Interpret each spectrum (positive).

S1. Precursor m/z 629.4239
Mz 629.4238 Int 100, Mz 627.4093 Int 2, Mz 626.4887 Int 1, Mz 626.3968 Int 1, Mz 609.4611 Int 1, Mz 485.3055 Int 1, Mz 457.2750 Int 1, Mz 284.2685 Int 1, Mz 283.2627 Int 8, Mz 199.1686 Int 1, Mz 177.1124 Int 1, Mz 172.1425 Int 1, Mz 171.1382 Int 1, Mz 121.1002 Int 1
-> By mass alone: 121.1002 C9H13+. RT 405 s.

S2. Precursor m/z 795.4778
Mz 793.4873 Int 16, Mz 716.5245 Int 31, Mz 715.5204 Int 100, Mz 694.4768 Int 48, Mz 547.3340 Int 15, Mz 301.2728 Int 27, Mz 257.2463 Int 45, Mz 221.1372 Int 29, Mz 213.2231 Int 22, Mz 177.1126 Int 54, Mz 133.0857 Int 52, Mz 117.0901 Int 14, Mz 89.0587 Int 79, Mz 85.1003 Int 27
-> Best ion formula, uncertain: C36H75O16S+. RT 271 s.

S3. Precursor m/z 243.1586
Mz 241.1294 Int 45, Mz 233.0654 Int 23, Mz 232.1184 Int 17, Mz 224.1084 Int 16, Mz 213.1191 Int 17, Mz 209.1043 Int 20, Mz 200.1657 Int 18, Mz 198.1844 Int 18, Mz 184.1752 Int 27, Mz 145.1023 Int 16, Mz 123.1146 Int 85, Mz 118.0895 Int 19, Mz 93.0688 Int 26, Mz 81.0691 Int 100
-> Best ion formula, uncertain: C13H23O4+. Some main peaks are unassigned, so the spectrum may be mixed. RT 232 s.

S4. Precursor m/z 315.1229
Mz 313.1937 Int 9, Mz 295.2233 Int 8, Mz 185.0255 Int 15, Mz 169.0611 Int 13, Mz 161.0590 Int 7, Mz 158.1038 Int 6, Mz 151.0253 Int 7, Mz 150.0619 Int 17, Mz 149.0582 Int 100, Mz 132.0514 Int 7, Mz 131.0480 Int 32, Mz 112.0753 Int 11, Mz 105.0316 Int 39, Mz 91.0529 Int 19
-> C18H19O5+; most likely C18H18O5 as [M+H]+. No structure assigned. Confidence 0.84. RT 251 s.
Possible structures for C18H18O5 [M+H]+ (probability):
- 32% Diethylene glycol dibenzoate, O=C(OCCOCCOC(=O)c1ccccc1)c1ccccc1
- 68% none of these
Peaks:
- 91.0529: C7H7+
- 131.0480: C9H7O+ (C9H12O4 lost)
- 149.0582: C9H9O2+ (C9H10O3 lost)
- 161.0590: C10H9O2+ (C8H10O3 lost)

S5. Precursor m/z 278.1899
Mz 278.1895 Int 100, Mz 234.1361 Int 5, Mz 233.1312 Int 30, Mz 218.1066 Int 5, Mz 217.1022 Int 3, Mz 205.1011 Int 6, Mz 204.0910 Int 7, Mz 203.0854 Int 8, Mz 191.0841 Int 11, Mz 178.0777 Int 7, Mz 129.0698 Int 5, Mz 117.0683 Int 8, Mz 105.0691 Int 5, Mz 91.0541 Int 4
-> Composition C20H24N+; not identified further. This scan alone may not settle the call. Confidence 0.98. RT 200 s.
Peaks:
- 91.0541: C7H7+ (C13H17N lost)
- 105.0691: C8H9+ (C12H15N lost)
- 117.0683: C9H9+ (C11H15N lost)
- 129.0698: C10H9+ (C10H15N lost)
- 191.0841: C15H11+ (C5H13N lost)
- 218.1066: C17H14+•
- 233.1312: C18H17+ (C2H7N lost)
- 278.1895: C20H24N+ (precursor)

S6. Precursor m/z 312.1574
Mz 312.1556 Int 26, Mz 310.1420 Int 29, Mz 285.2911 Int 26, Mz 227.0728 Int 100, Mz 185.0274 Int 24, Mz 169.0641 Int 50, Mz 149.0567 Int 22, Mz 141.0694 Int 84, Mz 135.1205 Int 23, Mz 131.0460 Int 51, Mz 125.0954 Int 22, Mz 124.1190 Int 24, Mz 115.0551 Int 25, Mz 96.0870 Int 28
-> By mass alone: 141.0694 C11H9+, 125.0954 C8H13O+. RT 251 s.

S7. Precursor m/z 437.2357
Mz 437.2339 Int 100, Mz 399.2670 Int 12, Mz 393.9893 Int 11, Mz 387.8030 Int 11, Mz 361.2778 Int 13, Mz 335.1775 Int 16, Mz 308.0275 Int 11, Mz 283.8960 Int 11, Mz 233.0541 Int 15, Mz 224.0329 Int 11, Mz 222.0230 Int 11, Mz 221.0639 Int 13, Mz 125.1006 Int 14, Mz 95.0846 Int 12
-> Best ion formula, uncertain: C18H38NaO10+. This ion alone may not settle the call. RT 67 s.

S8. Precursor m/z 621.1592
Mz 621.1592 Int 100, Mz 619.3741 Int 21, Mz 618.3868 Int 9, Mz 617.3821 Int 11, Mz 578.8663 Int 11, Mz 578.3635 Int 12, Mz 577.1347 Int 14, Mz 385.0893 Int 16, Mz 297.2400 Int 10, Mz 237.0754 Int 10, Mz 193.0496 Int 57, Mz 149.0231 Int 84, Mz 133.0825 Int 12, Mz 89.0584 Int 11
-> Unassigned. RT 287 s.

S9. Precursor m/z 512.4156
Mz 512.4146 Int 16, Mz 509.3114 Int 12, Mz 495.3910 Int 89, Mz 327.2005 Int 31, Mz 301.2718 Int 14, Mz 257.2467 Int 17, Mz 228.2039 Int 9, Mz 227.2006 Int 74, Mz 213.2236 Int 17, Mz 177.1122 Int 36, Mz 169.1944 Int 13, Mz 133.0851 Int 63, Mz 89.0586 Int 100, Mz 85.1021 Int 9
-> By mass alone: 169.1944 C12H25+, 133.0851 C6H13O3+, 89.0586 C4H9O2+. Often a marker: 133.0851 (polyethylene glycol unit), 89.0586 (polyethylene glycol unit); isomers are possible. RT 327 s.

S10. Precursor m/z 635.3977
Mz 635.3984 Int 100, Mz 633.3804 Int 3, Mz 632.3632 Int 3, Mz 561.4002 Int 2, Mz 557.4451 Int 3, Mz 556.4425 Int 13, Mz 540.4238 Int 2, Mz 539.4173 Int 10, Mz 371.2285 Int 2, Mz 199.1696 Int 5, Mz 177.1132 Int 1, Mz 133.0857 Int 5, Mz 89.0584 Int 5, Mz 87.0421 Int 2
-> No annotation. RT 267 s.

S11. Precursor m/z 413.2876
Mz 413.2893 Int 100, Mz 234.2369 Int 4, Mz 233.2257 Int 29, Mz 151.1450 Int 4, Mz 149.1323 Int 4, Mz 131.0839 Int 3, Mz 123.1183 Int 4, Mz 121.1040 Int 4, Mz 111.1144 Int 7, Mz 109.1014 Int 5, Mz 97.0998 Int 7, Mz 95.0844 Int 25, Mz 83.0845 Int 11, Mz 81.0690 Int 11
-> By mass alone: 95.0844 C7H11+, 83.0845 C6H11+, 81.0690 C6H9+. RT 368 s.

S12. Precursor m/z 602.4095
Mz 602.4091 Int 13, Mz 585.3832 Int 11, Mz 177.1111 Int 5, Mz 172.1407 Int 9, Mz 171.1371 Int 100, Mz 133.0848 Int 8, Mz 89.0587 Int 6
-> Tentatively CCCCCCCC(=O)OCCOCCOCCOCCOCCOCCOCCOCCOCCOCCO (C28H56O12, [M+NH4]+). Confidence 0.59. RT 225 s.
Possible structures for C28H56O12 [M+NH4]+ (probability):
- 59% CCCCCCCC(=O)OCCOCCOCCOCCOCCOCCOCCOCCOCCOCCO
- 19% CCCCC(CC)C(=O)OCCOCCOCCOCCOCCOCCOCCOCCOCCOCCO
- 22% none of these
Peaks:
- 89.0587: C4H9O2+
- 133.0848: C6H13O3+
- 171.1371: C10H19O2+
- 177.1111: C8H17O4+
- 602.4091: C28H60NO12+ (precursor)

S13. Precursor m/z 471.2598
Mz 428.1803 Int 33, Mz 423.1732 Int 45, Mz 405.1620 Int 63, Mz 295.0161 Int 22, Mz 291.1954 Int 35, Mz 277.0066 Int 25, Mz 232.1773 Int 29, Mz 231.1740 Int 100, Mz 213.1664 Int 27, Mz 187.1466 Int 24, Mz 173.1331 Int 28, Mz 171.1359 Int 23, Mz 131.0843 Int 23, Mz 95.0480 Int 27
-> Losses from the precursor: C6H12O6 to 291.1954. By mass alone: 131.0843 C10H11+. RT 237 s.

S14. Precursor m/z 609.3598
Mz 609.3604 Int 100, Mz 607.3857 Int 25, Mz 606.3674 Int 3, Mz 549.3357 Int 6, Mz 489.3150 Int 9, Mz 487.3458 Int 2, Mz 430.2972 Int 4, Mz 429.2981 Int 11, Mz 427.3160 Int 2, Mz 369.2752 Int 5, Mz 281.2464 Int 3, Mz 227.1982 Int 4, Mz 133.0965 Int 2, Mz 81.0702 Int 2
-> Losses from the precursor: C2H4O2 to 549.3357. By mass alone: 133.0965 C5H13N2O2+. RT 362 s.

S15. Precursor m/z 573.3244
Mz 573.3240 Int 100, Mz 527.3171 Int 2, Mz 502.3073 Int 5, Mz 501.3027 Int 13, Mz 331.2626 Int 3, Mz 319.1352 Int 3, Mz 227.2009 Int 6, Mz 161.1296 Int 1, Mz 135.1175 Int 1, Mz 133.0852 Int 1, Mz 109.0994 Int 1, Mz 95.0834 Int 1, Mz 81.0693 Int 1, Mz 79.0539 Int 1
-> Losses from the precursor: CH2O2 to 527.3171. By mass alone: 133.0852 C6H13O3+, 81.0693 C6H9+, 79.0539 C6H7+. RT 335 s.

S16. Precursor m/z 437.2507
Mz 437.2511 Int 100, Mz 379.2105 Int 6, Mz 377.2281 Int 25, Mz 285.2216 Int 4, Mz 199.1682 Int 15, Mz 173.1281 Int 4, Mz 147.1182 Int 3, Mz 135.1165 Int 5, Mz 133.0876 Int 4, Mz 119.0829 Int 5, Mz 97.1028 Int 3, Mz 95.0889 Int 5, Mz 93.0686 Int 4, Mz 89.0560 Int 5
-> Losses from the precursor: C2H4O2 to 377.2281. By mass alone: 135.1165 C10H15+. RT 274 s.

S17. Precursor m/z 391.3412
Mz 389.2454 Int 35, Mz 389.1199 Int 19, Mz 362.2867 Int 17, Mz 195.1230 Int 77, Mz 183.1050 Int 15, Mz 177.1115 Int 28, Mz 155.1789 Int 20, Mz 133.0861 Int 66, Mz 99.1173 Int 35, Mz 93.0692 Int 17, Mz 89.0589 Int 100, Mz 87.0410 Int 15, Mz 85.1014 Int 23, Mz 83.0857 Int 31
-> C22H47O5+; most likely C22H46O5 as [M+H]+. No structure assigned. RT 380 s.

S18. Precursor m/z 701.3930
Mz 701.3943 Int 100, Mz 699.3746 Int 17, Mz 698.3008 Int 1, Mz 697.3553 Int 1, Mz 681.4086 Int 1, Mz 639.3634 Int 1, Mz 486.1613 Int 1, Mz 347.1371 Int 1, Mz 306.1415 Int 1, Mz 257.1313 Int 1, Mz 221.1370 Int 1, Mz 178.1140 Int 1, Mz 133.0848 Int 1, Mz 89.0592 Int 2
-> By mass alone: 133.0848 C6H13O3+, 89.0592 C4H9O2+. RT 163 s.

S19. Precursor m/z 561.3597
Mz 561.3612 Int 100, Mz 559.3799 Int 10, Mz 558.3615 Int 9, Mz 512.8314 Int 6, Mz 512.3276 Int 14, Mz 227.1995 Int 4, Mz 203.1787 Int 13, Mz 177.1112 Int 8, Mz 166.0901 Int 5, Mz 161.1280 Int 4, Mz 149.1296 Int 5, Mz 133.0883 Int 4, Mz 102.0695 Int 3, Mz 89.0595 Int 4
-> By mass alone: 161.1280 C7H17N2O2+, 89.0595 C4H9O2+. Often a marker: 89.0595 (polyethylene glycol unit); isomers are possible. RT 285 s.

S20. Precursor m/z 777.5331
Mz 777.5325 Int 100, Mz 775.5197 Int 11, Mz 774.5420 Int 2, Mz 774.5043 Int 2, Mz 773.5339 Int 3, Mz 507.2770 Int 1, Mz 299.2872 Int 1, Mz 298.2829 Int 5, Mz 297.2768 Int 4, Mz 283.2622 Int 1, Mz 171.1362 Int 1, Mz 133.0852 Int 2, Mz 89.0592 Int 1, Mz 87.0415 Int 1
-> By mass alone: 133.0852 C6H13O3+, 89.0592 C4H9O2+. Often a marker: 133.0852 (polyethylene glycol unit); isomers are possible. RT 411 s.

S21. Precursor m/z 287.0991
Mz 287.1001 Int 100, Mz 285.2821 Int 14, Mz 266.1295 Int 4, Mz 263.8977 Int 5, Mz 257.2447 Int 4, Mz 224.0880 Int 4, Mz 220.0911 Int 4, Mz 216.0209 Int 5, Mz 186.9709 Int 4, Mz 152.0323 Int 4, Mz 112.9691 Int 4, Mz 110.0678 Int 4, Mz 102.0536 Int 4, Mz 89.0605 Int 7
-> Not annotated. RT 122 s.

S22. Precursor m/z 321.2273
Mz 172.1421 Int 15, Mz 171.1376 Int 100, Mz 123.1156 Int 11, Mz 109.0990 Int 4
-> [M+H]+ of C16H32O6; a weak lead is 2-[2-[2-(2-hydroxyethoxy)ethoxy]ethoxy]ethyl octanoate, CCCCCCCC(=O)OCCOCCOCCOCCO or something close to it. Likely class: Fatty Acyls. Confidence 0.51. RT 219 s.
Possible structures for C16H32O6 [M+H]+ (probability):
- 39% 2-[2-[2-(2-hydroxyethoxy)ethoxy]ethoxy]ethyl octanoate, CCCCCCCC(=O)OCCOCCOCCOCCO
- 61% none of these
Peaks:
- 123.1156: C9H15+ (C7H18O6 lost)
- 171.1376: C10H19O2+ (C6H14O4 lost)

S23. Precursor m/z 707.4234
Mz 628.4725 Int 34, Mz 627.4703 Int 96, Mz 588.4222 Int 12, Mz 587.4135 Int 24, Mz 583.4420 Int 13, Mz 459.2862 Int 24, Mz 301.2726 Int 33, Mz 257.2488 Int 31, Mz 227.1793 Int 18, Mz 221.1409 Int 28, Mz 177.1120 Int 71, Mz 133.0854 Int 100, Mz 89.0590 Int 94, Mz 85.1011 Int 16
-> [M+H]+ of C32H66O14S; a weak lead is CCCCCCCCCCCCOCCOCCOCCOCCOCCOCCOCCOCCOCCOCCOS(=O)(=O)O or something close to it. This ion alone may not settle the call. Confidence 0.60. RT 269 s.
Peaks:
- 85.1011: C6H13+
- 89.0590: C4H9O2+
- 133.0854: C6H13O3+
- 177.1120: C8H17O4+
- 301.2726: C18H37O3+

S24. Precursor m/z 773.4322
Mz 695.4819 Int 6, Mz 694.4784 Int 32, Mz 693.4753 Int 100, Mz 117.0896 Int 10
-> Best ion formula, uncertain: C34H70NaO15S+. This ion alone may not settle the call. RT 271 s.

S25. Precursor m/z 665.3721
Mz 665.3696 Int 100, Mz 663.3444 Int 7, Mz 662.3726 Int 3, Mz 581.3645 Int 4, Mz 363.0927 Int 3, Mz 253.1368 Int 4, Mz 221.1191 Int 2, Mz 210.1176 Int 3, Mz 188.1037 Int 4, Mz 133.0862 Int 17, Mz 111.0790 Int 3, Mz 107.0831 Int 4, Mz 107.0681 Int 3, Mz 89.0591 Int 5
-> By mass alone: 89.0591 C4H9O2+. Often a marker: 89.0591 (polyethylene glycol unit); isomers are possible. RT 189 s.

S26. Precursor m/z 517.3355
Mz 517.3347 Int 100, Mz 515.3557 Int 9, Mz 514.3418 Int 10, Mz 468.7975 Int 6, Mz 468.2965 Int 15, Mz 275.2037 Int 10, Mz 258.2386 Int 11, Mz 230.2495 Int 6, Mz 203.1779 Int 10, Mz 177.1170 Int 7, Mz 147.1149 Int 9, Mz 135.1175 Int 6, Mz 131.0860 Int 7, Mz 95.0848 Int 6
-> By mass alone: 95.0848 C7H11+. RT 285 s.

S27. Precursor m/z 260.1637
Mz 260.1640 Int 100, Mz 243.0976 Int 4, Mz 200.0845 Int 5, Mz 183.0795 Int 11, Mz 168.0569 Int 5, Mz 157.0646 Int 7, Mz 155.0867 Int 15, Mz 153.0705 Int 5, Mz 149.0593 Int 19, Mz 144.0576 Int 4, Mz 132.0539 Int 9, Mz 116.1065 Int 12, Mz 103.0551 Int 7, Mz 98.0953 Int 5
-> C16H22NO2+; most likely C16H21NO2 as [M+H]+. No structure assigned. RT 175 s.

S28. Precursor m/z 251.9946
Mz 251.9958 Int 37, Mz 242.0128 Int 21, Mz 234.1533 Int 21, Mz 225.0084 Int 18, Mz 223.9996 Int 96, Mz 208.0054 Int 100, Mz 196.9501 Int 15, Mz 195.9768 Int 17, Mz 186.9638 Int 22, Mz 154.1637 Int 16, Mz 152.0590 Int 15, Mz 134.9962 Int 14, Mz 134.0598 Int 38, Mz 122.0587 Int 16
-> Losses from the precursor: CO to 223.9996. RT 52 s.

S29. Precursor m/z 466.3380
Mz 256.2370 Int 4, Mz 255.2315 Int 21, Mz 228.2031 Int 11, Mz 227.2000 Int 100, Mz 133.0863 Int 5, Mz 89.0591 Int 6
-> [M+NH4]+ of C23H44O8; a weak lead is CCCCCCCCCCCC(=O)OCCOCCOCCOCCOCCC(=O)O or something close to it. Confidence 0.62. RT 341 s.
Possible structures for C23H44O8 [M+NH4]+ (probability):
- 62% CCCCCCCCCCCC(=O)OCCOCCOCCOCCOCCC(=O)O
- 14% CCCCCCCCCCCC(=O)OCCOCCOCCOCCOCC(=O)OC
- 24% none of these
Peaks:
- 89.0591: C4H9O2+
- 227.2000: C14H27O2+

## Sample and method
Sample origin: Homo sapiens
MS platform: maXis
Sample: method: maXis QTOF LC-MS
Dataset: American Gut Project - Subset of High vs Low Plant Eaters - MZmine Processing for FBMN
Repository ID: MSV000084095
